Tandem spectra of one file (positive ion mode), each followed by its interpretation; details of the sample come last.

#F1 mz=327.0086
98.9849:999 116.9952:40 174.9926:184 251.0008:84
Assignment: Best ion formula, uncertain: C9H19Cl3O4P+. Observed at 244 s.

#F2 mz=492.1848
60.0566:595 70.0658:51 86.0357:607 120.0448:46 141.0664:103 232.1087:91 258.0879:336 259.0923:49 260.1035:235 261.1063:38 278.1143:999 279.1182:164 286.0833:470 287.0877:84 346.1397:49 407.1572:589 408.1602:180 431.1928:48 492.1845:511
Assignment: Low-mass fragments fit 141.0664 C6H9N2O2+, 70.0658 C4H8N+. No confident formula. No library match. Observed at 245 s.

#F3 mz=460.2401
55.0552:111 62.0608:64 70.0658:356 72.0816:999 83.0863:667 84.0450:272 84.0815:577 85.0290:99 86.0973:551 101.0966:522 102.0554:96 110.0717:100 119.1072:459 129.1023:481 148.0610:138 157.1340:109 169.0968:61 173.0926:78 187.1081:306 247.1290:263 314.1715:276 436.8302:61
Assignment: Best ion formula, uncertain: C19H34N5O8+. The call may need more than this one scan. Observed at 246 s.
Peak assignments: 187.1081 = C8H15N2O3+; 173.0926 = C7H13N2O3+; 157.1340 = C8H17N2O+; 148.0610 = C5H10NO4+; 129.1023 = C6H13N2O+; 119.1072 = C6H15O2+; 110.0717 = C5H8N3+; 102.0554 = C4H8NO2+; 101.0966 = C6H13O+; 86.0973 = C5H12N+; 85.0290 = C4H5O2+; 84.0815 = C5H10N+; 84.0450 = C4H6NO+; 83.0863 = C6H11+; 72.0816 = C4H10N+; 70.0658 = C4H8N+; 62.0608 = C2H8NO+; 55.0552 = C4H7+

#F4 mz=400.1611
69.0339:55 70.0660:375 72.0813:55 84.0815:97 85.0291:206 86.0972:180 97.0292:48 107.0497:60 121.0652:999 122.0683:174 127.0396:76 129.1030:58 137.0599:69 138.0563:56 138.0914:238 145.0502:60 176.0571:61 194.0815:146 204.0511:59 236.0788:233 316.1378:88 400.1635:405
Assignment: Best ion formula, uncertain: C18H26NO9+. Observed at 246 s.
Peak assignments: 400.1635 = precursor; 236.0788 = C8H14NO7+; 204.0511 = C7H10NO6+; 194.0815 = C10H12NO3+; 176.0571 = C6H10NO5+; 145.0502 = C6H9O4+; 138.0914 = C8H12NO+; 138.0563 = C7H8NO2+; 137.0599 = C8H9O2+; 127.0396 = C6H7O3+; 121.0652 = C8H9O+; 107.0497 = C7H7O+; 97.0292 = C5H5O2+; 86.0972 = C5H12N+; 85.0291 = C4H5O2+; 84.0815 = C5H10N+; 72.0813 = C4H10N+; 70.0660 = C4H8N+; 69.0339 = C4H5O+

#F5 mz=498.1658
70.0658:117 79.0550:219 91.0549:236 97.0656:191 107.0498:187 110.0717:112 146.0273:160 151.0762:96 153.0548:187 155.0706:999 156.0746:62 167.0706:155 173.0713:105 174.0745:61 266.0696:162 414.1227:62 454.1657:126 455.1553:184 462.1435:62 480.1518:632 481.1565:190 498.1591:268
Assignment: Low-mass fragments fit 151.0762 C9H11O2+, 110.0717 C5H8N3+, 107.0498 C7H7O+, 97.0656 C6H9O+, 91.0549 C7H7+, 79.0550 C6H7+, 70.0658 C4H8N+. Commonly read as 91.0549 (benzyl or tropylium), though other structures fit. No confident formula. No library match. Observed at 247 s.

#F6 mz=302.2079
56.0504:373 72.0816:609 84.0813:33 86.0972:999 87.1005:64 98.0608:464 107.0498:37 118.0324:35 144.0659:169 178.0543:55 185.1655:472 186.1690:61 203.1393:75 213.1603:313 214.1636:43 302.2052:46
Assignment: [M+H]+ of C14H27N3O4; a weak lead is Ile-Val-Ala, CCC(C)C(N)C(=O)NC(C(=O)NC(C)C(=O)O)C(C)C or something close to it. Observed at 248 s.
Candidates for C14H27N3O4 [M+H]+, with the chance of each: Ile-Val-Ala, CCC(C)C(N)C(=O)NC(C(=O)NC(C)C(=O)O)C(C)C (0.16); Val-Ile-Ala, CCC(C)C(NC(=O)C(N)C(C)C)C(=O)NC(C)C(=O)O (0.04); Leu-Val-Ala, CC(C)CC(N)C(=O)NC(C(=O)NC(C)C(=O)O)C(C)C (0.03); none of these (0.77)
Peak assignments: 213.1603 = C11H21N2O2+; 203.1393 = C9H19N2O3+; 185.1655 = C10H21N2O+; 144.0659 = C6H10NO3+; 98.0608 = C5H8NO+; 86.0972 = C5H12N+; 72.0816 = C4H10N+; 56.0504 = C3H6N+

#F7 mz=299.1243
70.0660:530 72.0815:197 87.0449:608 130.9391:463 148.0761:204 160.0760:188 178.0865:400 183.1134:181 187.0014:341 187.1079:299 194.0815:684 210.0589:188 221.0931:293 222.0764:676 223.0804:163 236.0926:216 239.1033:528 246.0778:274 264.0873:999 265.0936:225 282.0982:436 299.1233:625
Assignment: Precursor loses NH3 to 282.0982, H2O + NH3 to 264.0873, C2H4O2 to 239.1033. Low-mass fragments fit 148.0761 C9H10NO+, 87.0449 C4H7O2+, 72.0815 C4H10N+, 70.0660 C4H8N+. Commonly read as 70.0660 (proline immonium), though other structures fit. No confident formula. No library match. Observed at 249 s.

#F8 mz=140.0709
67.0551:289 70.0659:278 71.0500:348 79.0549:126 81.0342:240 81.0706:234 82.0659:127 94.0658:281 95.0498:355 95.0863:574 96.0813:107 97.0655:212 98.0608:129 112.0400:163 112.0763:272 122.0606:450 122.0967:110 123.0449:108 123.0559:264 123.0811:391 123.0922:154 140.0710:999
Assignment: Composition C7H10NO2+; not identified further. Observed at 250 s.
Peak assignments: 140.0710 = precursor; 123.0449 = C7H7O2+; 122.0606 = C7H8NO+; 112.0763 = C6H10NO+; 112.0400 = C5H6NO2+; 98.0608 = C5H8NO+; 97.0655 = C6H9O+; 96.0813 = C6H10N+; 95.0498 = C6H7O+; 94.0658 = C6H8N+; 82.0659 = C5H8N+; 81.0706 = C6H9+; 81.0342 = C5H5O+; 79.0549 = C6H7+; 71.0500 = C4H7O+; 70.0659 = C4H8N+; 67.0551 = C5H7+

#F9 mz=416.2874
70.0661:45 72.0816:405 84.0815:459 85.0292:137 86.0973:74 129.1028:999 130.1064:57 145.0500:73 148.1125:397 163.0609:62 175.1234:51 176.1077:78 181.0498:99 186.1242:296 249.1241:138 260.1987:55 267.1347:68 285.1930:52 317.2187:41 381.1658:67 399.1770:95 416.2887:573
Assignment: Low-mass fragments fit 163.0609 C6H11O5+, 148.1125 C10H14N+, 129.1028 C6H13N2O+, 86.0973 C5H12N+, 85.0292 C4H5O2+, 84.0815 C5H10N+, 72.0816 C4H10N+. Commonly read as 84.0815 (lysine or pipecolate immonium), though other structures fit. Formula candidates: C19H38N5O5+, score 0.35. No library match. Observed at 251 s.

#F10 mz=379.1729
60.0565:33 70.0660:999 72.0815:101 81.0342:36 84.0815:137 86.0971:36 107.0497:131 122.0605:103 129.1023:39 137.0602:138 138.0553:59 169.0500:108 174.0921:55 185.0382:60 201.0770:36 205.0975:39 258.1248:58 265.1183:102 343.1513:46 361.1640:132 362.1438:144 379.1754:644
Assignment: Precursor loses H2O to 361.1640. Low-mass fragments fit 138.0553 C7H8NO2+, 122.0605 C7H8NO+, 107.0497 C7H7O+, 84.0815 C5H10N+, 72.0815 C4H10N+, 70.0660 C4H8N+. Commonly read as 70.0660 (proline immonium), though other structures fit. No confident formula. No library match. Observed at 251 s.

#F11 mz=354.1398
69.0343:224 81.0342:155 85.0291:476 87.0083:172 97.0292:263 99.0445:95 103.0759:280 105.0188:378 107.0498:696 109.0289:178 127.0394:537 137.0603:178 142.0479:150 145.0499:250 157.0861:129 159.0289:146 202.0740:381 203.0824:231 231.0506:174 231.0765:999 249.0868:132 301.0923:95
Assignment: C13H24NO10+; most likely C13H20O10 as [M+NH4]+. No structure assigned. Observed at 254 s.
Peak assignments: 159.0289 = C6H7O5+; 157.0861 = C8H13O3+; 145.0499 = C6H9O4+; 137.0603 = C8H9O2+; 127.0394 = C6H7O3+; 109.0289 = C6H5O2+; 107.0498 = C7H7O+; 105.0188 = C3H5O4+; 103.0759 = C5H11O2+; 99.0445 = C5H7O2+; 97.0292 = C5H5O2+; 87.0083 = C3H3O3+; 85.0291 = C4H5O2+; 81.0342 = C5H5O+; 69.0343 = C4H5O+

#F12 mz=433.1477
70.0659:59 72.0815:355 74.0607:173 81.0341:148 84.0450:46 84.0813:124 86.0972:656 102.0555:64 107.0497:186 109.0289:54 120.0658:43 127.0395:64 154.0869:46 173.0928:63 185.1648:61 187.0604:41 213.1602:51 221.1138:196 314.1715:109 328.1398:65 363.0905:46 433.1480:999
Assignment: Low-mass fragments fit 173.0928 C7H13N2O3+, 154.0869 C8H12NO2+, 127.0395 C6H7O3+, 120.0658 C4H10NO3+, 109.0289 C6H5O2+, 107.0497 C7H7O+, 102.0555 C4H8NO2+, 86.0972 C5H12N+, 84.0813 C5H10N+, 84.0450 C4H6NO+, 81.0341 C5H5O+, 74.0607 C3H8NO+, 72.0815 C4H10N+, 70.0659 C4H8N+. Commonly read as 86.0972 (leucine or isoleucine immonium), 84.0813 (lysine or pipecolate immonium), though other structures fit. Formula candidates: C18H21N6O7+, score 0.31. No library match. Observed at 256 s.

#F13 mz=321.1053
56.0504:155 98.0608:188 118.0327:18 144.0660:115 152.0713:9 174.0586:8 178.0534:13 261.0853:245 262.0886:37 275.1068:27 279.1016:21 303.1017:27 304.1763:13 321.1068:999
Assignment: Precursor loses C2H4O2 to 261.0853. Low-mass fragments fit 144.0660 C6H10NO3+, 98.0608 C5H8NO+. No confident formula. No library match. Observed at 256 s.

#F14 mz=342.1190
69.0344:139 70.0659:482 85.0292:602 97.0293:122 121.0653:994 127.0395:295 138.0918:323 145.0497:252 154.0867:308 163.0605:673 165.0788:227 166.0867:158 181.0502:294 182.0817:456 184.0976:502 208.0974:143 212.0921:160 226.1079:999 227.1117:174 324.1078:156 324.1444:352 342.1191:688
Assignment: C15H20NO8+; most likely C15H19NO8 as [M+H]+. No structure assigned. Observed at 259 s.
Peak assignments: 342.1191 = precursor; 226.1079 = C11H16NO4+; 212.0921 = C10H14NO4+; 208.0974 = C11H14NO3+; 184.0976 = C9H14NO3+; 182.0817 = C9H12NO3+; 181.0502 = C9H9O4+; 166.0867 = C9H12NO2+; 165.0788 = C9H11NO2+•; 163.0605 = C6H11O5+; 154.0867 = C8H12NO2+; 145.0497 = C6H9O4+; 138.0918 = C8H12NO+; 127.0395 = C6H7O3+; 121.0653 = C8H9O+; 97.0293 = C5H5O2+; 85.0292 = C4H5O2+; 70.0659 = C4H8N+; 69.0344 = C4H5O+

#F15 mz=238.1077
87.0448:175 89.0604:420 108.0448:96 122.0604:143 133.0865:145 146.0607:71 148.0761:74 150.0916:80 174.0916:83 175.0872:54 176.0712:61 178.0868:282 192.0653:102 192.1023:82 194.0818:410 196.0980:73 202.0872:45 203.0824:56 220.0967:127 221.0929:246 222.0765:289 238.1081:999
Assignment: C12H16NO4+; most likely C12H15NO4 as [M+H]+. No structure assigned. Observed at 263 s.
Peak assignments: 238.1081 = precursor; 222.0765 = C11H12NO4+; 202.0872 = C12H12NO2+; 196.0980 = C10H14NO3+; 194.0818 = C10H12NO3+; 192.1023 = C11H14NO2+; 178.0868 = C10H12NO2+; 176.0712 = C10H10NO2+; 174.0916 = C11H12NO+; 150.0916 = C9H12NO+; 148.0761 = C9H10NO+; 146.0607 = C9H8NO+; 133.0865 = C6H13O3+; 122.0604 = C7H8NO+; 108.0448 = C6H6NO+; 89.0604 = C4H9O2+; 87.0448 = C4H7O2+

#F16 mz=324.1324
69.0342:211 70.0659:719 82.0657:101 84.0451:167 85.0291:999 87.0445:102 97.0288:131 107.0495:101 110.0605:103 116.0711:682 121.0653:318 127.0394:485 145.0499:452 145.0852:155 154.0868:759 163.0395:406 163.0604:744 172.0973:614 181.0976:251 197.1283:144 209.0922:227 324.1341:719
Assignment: Low-mass fragments fit 172.0973 C8H14NO3+, 154.0868 C8H12NO2+, 127.0394 C6H7O3+, 121.0653 C8H9O+, 116.0711 C5H10NO2+, 110.0605 C6H8NO+, 107.0495 C7H7O+, 97.0288 C5H5O2+, 87.0445 C4H7O2+, 85.0291 C4H5O2+, 84.0451 C4H6NO+, 82.0657 C5H8N+, 70.0659 C4H8N+, 69.0342 C4H5O+. Commonly read as 84.0451 (glutamate or glutamine fragment), 70.0659 (proline immonium), though other structures fit. No confident formula. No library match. Observed at 266 s.

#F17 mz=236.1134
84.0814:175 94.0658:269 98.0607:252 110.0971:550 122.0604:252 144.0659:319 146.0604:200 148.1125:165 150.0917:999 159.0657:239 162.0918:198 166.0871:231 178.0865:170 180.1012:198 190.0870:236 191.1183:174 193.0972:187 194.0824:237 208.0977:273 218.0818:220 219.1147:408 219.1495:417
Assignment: C9H18NO6+; most likely C9H17NO6 as [M+H]+. No structure assigned. Observed at 266 s.

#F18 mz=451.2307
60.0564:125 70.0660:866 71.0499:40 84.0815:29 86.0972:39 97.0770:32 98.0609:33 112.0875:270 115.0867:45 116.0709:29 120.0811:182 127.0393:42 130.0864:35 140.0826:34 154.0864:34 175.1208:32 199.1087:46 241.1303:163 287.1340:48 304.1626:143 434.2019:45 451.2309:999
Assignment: [M+H]+ of C20H30N6O6; a weak lead is Arg-Phe-Glu, NC(N)=NCCCC(N)C(=O)NC(Cc1ccccc1)C(=O)NC(CCC(=O)O)C(=O)O or something close to it. Observed at 266 s.
Peak assignments: 451.2309 = precursor; 304.1626 = C11H22N5O5+; 241.1303 = C10H17N4O3+; 199.1087 = C9H15N2O3+; 130.0864 = C6H12NO2+; 127.0393 = C6H7O3+; 120.0811 = C8H10N+; 115.0867 = C5H11N2O+; 112.0875 = C5H10N3+; 86.0972 = C5H12N+; 71.0499 = C4H7O+; 70.0660 = C4H8N+

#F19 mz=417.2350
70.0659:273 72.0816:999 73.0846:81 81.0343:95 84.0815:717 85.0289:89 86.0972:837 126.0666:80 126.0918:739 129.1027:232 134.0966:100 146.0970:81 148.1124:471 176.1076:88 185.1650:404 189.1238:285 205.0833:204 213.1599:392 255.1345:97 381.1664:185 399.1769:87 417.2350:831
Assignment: Best ion formula, uncertain: C18H33N4O7+. Observed at 267 s.
Peak assignments: 417.2350 = precursor; 255.1345 = C12H19N2O4+; 205.0833 = C7H13N2O5+; 189.1238 = C8H17N2O3+; 185.1650 = C10H21N2O+; 176.1076 = C11H14NO+; 148.1124 = C10H14N+; 146.0970 = C10H12N+; 134.0966 = C9H12N+; 129.1027 = C6H13N2O+; 126.0918 = C7H12NO+; 126.0666 = C5H8N3O+; 86.0972 = C5H12N+; 85.0289 = C4H5O2+; 84.0815 = C5H10N+; 81.0343 = C5H5O+; 72.0816 = C4H10N+; 70.0659 = C4H8N+

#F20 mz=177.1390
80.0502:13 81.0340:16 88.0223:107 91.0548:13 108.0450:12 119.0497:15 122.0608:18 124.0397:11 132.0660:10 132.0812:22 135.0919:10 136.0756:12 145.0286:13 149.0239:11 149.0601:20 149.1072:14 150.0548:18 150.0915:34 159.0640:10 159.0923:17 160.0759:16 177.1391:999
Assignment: Best ion formula, uncertain: C11H17N2+. The call may need more than this one scan. Observed at 269 s.

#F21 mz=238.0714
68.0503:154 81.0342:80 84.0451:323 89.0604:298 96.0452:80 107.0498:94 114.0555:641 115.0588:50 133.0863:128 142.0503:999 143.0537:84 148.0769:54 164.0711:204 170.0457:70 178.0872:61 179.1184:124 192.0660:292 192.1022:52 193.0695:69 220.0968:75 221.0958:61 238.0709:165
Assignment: [M+H]+ of C11H11NO5; best candidate, uncertain: O=C(CN1C(=O)CCC1C(=O)O)c1ccco1. Likely class: Carboxylic acids and derivatives. Observed at 269 s.
Candidates for C11H11NO5 [M+H]+, with the chance of each: O=C(CN1C(=O)CCC1C(=O)O)c1ccco1 (0.67); none of these (0.33)
Peak assignments: 238.0709 = precursor; 192.0660 = C10H10NO3+; 170.0457 = C7H8NO4+; 164.0711 = C9H10NO2+; 148.0769 = C9H10NO+; 142.0503 = C6H8NO3+; 114.0555 = C5H8NO2+; 107.0498 = C7H7O+; 96.0452 = C5H6NO+; 84.0451 = C4H6NO+; 81.0342 = C5H5O+; 68.0503 = C4H6N+

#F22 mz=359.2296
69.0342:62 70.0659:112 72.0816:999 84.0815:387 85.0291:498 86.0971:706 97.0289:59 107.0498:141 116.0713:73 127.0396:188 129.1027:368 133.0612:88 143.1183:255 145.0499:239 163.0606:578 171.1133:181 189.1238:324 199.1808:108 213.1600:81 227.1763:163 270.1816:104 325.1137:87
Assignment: C16H31N4O5+; most likely C16H30N4O5 as [M+H]+. No structure assigned. A better scan would help confirm this. Observed at 269 s.
Peak assignments: 227.1763 = C12H23N2O2+; 213.1600 = C11H21N2O2+; 199.1808 = C11H23N2O+; 189.1238 = C8H17N2O3+; 171.1133 = C8H15N2O2+; 163.0606 = C6H11O5+; 145.0499 = C6H9O4+; 143.1183 = C7H15N2O+; 133.0612 = C4H9N2O3+; 129.1027 = C6H13N2O+; 127.0396 = C6H7O3+; 116.0713 = C5H10NO2+; 107.0498 = C7H7O+; 97.0289 = C5H5O2+; 86.0971 = C5H12N+; 85.0291 = C4H5O2+; 84.0815 = C5H10N+; 72.0816 = C4H10N+; 70.0659 = C4H8N+; 69.0342 = C4H5O+

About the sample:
Sample origin: Cyrtopodium glutiniferum
Mass spectrometer: Q Exactive Plus
Preparation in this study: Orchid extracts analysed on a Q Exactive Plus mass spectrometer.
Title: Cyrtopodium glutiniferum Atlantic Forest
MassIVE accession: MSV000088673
